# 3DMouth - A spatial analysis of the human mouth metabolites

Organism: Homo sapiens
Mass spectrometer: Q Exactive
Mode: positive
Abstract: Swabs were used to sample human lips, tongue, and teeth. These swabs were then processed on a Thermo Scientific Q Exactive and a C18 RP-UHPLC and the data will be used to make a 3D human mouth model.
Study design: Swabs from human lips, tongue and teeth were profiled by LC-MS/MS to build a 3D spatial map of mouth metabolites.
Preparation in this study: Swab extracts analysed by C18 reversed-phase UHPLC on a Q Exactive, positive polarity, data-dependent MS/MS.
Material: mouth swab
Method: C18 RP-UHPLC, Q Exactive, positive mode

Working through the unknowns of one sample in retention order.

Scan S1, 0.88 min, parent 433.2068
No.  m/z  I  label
1  155.0702  999
2  433.2067  314  C20H33O10+ precursor
3  173.0808  213
4  217.1069  155  C10H17O5+
5  111.0443  146  C6H7O2+
6  156.0736  101
7  389.1804  78  C18H29O9+
8  83.0497  67  C5H7O+
9  127.0755  48  C7H11O2+
10  129.0547  45  C6H9O3+
11  261.1330  25
12  345.1537  22
13  174.0842  21
14  101.0601  21
15  113.0599  20
Best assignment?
Tentatively 1,4,7,14,17,20-hexaoxacyclohexacosane-8,13,21,26-tetrone, O=C1CCCCC(=O)OCCOCCOC(=O)CCCCC(=O)OCCOCCO1 (C20H32O10, [M+H]+). Class: Carboxylic acids and derivatives.
Candidates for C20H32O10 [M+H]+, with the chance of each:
  1,4,7,14,17,20-hexaoxacyclohexacosane-8,13,21,26-tetrone, O=C1CCCCC(=O)OCCOCCOC(=O)CCCCC(=O)OCCOCCO1 (0.67)
  other (0.33)

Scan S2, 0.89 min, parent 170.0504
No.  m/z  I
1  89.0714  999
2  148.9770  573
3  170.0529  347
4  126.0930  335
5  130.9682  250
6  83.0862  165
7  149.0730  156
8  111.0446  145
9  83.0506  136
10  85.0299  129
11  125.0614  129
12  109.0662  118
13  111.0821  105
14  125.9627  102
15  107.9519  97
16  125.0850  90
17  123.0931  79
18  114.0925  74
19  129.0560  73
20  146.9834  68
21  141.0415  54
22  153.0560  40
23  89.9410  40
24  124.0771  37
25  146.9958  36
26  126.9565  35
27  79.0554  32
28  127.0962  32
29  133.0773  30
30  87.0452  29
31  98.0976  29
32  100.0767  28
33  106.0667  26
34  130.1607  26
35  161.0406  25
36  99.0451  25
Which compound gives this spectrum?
Tentative composition C6H10NaO4+. What was isolated is the M+1 isotope of that ion.

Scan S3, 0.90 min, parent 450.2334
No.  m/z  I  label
1  155.0702  999
2  433.2067  879  C20H33O10+
3  434.2104  257
4  173.0834  225
5  217.1069  172  C10H17O5+
6  111.0443  129  C6H7O2+
7  389.1802  125  C18H29O9+
8  156.0736  110
9  83.0497  43  C5H7O+
10  127.0759  41  C7H11O2+
11  129.0564  36
12  433.1507  35
13  298.9375  33
14  435.2199  33
15  158.1197  32
16  345.1612  29
17  390.1917  26
18  433.1214  25
19  176.1302  24
20  218.1140  24
21  114.0927  22
What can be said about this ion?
Likely 1,4,7,14,17,20-hexaoxacyclohexacosane-8,13,21,26-tetrone, O=C1CCCCC(=O)OCCOCCOC(=O)CCCCC(=O)OCCOCCO1 (C20H32O10, [M+NH4]+).
Candidates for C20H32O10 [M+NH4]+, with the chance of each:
  1,4,7,14,17,20-hexaoxacyclohexacosane-8,13,21,26-tetrone, O=C1CCCCC(=O)OCCOCCOC(=O)CCCCC(=O)OCCOCCO1 (0.73)
  other (0.27)

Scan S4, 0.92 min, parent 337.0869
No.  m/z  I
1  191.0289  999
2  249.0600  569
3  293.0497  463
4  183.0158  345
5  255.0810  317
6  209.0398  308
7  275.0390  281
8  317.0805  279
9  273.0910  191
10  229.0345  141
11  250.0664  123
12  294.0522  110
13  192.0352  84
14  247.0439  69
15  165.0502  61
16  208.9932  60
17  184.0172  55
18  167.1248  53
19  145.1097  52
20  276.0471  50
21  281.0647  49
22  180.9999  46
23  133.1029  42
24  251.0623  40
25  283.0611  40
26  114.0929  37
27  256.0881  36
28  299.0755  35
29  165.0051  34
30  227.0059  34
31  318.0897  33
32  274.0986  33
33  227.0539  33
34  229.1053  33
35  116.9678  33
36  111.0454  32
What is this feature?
Mass differences fit HF to 317.0805, C6H10O4 to 191.0289.

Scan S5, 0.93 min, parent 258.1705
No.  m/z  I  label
1  258.1696  999  C13H24NO4+ precursor
2  114.0916  956  C6H12NO+
3  155.0701  303
4  123.1169  232  C9H15+
5  158.1197  208  C8H16NO2+
6  87.0446  157  C4H7O2+
7  236.0012  118
8  215.0953  110
9  216.0346  110
10  203.0251  98
11  111.0457  98  C6H7O2+
12  131.9759  93
13  242.0149  84
14  167.9760  79
15  84.0821  79  C5H10N+
16  217.9893  78
17  104.1083  75  C5H14NO+
18  81.0708  62  C6H9+
19  173.0818  50
20  128.1081  44  C7H14NO+
21  218.9968  42
22  198.0230  42
23  221.0344  41
24  185.9865  40
25  140.1445  39  C9H18N+
26  128.0721  39  C6H10NO2+
27  216.0128  33
28  167.1250  32
29  89.0608  32
30  129.0563  32
31  83.0502  31
32  87.0407  30
33  171.9831  30
34  156.9963  28
35  187.9795  28
36  217.0302  27
What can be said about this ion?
Tentative composition C13H24NO4+. A better scan would help confirm this.
Candidates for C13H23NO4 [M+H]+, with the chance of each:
  4-oxo-4-(2,2,6,6-tetramethylpiperidin-4-yl)oxybutanoic acid, CC1(C)CC(OC(=O)CCC(=O)O)CC(C)(C)N1 (0.11)
  other (0.89)

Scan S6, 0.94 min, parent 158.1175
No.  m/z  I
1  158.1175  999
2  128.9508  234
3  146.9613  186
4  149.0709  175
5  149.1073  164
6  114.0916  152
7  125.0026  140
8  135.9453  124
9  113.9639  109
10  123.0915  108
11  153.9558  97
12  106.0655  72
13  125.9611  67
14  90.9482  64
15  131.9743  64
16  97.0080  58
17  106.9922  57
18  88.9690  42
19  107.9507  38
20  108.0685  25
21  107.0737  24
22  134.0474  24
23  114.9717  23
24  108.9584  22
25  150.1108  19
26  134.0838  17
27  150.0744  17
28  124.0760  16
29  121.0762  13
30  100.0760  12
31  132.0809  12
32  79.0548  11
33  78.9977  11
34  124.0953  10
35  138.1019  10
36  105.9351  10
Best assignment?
Tentative composition C8H16NO2+. This ion alone may not settle the call. Some main peaks are unassigned, so the spectrum may be mixed.

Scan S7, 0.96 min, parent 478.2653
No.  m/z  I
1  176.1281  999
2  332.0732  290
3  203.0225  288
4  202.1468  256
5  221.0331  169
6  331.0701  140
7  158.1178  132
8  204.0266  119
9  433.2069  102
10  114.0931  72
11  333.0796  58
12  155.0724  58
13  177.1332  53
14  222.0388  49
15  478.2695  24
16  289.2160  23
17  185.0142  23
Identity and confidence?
Mass differences fit C2H7N to 433.2069. Candidate ion formulas, none certain: C22H40NO10+ (68% of fragment height).

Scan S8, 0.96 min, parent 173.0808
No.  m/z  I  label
1  173.0807  999
2  155.0702  532
3  111.0443  506  C6H7O2+
4  114.0916  477
5  129.0547  343  C6H9O3+
6  101.0601  307  C5H9O2+
7  83.0497  245  C5H7O+
8  100.0761  229
9  128.9508  204
10  146.9612  135
11  158.1198  92
12  123.9456  88
13  152.0993  80
14  128.1435  77
15  149.9404  75
16  105.9363  70
17  148.9790  67
18  87.0445  60  C4H7O2+
19  156.0740  52
20  153.1072  48
21  127.0770  47  C7H11O2+
22  89.0239  42  C3H5O3+
23  150.0145  42
24  130.9666  40
25  103.0404  39  C4H7O3+
26  125.9616  38
27  112.0490  37
28  84.0821  33
29  112.0773  33
30  90.9490  32
31  130.0879  32
32  151.9401  32
33  130.0599  32
34  144.1036  30
35  88.9698  29
36  90.9047  28
What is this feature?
Tentative composition C8H13O4+.

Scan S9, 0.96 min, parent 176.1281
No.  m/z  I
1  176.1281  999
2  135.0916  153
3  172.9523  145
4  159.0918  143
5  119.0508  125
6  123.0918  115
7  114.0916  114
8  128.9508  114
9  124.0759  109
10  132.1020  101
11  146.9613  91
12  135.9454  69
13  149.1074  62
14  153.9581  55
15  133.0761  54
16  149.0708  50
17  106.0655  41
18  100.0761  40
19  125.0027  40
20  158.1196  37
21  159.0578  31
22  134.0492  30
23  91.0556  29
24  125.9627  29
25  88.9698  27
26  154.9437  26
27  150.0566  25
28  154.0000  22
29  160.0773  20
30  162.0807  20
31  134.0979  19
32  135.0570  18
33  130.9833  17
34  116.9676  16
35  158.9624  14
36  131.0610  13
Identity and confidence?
Ion C8H18NO3+, likely [M+H]+ of C8H17NO3; structure open.

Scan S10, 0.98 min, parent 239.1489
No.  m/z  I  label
1  89.0602  999  C4H9O2+
2  133.0860  415  C6H13O3+
3  197.0288  162
4  114.0916  133
5  173.0098  97
6  158.1178  80
7  155.0014  77
8  217.0033  70
9  193.0972  67
10  196.0299  65
11  149.0729  62
12  90.0636  51
13  152.9858  42
14  90.0927  40
15  170.9963  40
16  218.0021  37
17  87.0454  35
18  134.0911  34
19  177.1149  31
20  195.1251  30
21  130.9836  30
22  151.0983  27
23  194.9464  26
24  107.0717  26
25  125.0169  26
26  177.1036  26
27  136.9898  24
28  203.0251  23
Which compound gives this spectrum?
Ion C10H23O6+, likely [M+H]+ of C10H22O6; structure open.
Candidates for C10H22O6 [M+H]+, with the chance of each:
  pentaethylene glycol, OCCOCCOCCOCCOCCO (0.43)
  other (0.57)

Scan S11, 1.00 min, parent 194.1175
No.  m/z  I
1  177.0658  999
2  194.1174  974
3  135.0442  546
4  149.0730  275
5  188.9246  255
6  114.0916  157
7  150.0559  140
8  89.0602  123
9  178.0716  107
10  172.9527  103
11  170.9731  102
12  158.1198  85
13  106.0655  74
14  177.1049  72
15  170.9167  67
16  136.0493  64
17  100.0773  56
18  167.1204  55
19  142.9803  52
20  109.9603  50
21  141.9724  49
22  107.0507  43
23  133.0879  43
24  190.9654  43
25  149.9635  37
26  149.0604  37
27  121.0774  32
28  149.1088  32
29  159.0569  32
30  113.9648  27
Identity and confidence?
Composition C11H16NO2+; not identified further.

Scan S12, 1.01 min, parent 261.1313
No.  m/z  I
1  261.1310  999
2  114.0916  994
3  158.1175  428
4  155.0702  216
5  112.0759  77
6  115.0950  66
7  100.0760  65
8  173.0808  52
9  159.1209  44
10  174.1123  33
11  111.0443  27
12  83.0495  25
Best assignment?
Composition C10H22NaO6+; not identified further. This ion alone may not settle the call.

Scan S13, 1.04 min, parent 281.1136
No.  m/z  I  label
1  219.0765  999  C11H11N2O3+
2  193.1002  668  C10H13N2O2+
3  89.0602  471  C4H9O2+
4  237.0873  429  C11H13N2O4+
5  114.0918  404  C6H12NO+
6  107.0707  322  C4H11O3+
7  158.1197  206
8  175.0531  200
9  203.0256  168
10  260.0016  134
11  175.0887  132  C10H11N2O+
12  88.0771  132  C4H10NO+
13  220.0827  118
14  245.1891  67
15  147.0571  65  C8H7N2O+
16  87.0453  61  C4H7O2+
17  221.0367  56
18  133.0872  53  C6H13O3+
19  238.0943  53
20  155.0719  53
21  90.0568  50  C3H8NO2+
22  149.0725  48  C8H9N2O+
23  231.9015  45
24  193.0626  42  C9H9N2O3+
25  194.1029  39
26  121.0769  36
27  84.9609  34
28  140.9809  33
29  127.1328  33
30  174.0868  32
31  89.0806  31
Annotation?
Tentative composition C13H17N2O5+. A better scan would help confirm this.
Candidates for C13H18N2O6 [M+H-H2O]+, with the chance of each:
  Cc1ccc(NC(=O)OCCO)cc1NC(=O)OCCO (0.16)
  other (0.84)

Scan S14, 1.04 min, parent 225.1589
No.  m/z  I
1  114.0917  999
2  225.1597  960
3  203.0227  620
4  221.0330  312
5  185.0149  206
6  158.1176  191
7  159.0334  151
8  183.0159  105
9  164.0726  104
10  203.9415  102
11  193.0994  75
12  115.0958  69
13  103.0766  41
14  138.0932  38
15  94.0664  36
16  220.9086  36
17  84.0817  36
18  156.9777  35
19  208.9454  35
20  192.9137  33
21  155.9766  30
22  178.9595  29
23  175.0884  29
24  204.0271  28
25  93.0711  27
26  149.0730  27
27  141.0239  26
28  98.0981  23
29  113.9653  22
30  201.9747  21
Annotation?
Tentative composition C12H21N2O2+.

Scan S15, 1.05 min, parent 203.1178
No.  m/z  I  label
1  203.1178  999  C12H15N2O+ precursor
2  159.0917  121  C10H11N2+
3  114.0916  39  C6H12NO+
4  188.0707  31
5  146.0601  31  C9H8NO+
6  164.0726  15
7  185.0712  13
8  160.0953  12
9  187.0863  12  C11H11N2O+
10  101.0612  12
11  129.0546  10
12  111.0454  9
13  174.1049  8
14  144.0824  8  C10H10N+
15  115.0962  7
16  158.1196  7
17  144.0695  7
18  100.0772  7  C5H10NO+
19  175.0888  6  C10H11N2O+
20  159.0346  6
21  163.9426  6
22  128.9521  6
23  186.0768  5
24  185.1095  5  C12H13N2+
25  185.0142  5
Annotation?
Tentative composition C12H15N2O+.

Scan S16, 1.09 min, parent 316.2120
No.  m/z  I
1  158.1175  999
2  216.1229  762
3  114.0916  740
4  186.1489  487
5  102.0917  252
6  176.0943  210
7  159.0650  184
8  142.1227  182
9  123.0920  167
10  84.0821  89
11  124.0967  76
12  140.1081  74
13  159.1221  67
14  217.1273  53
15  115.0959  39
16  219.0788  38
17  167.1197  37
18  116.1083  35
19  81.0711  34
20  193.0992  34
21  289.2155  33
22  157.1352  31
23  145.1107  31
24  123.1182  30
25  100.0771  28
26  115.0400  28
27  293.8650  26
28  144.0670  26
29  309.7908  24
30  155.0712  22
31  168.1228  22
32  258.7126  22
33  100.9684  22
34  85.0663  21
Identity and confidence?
Candidate ion formulas, none certain: C16H30NO5+ (76% of fragment height). If right, neutral C16H29NO5, [M+H]+. If C16H30NO5+: fragment formulas: 216.1229 C10H18NO4+, 186.1489 C10H20NO2+, 176.0943 C7H14NO4+, 159.0650 C7H11O4+, 158.1175 C8H16NO2+, 142.1227 C8H16NO+, 140.1081 C8H14NO+, 114.0916 C6H12NO+, 102.0917 C5H12NO+, 84.0821 C5H10N+.
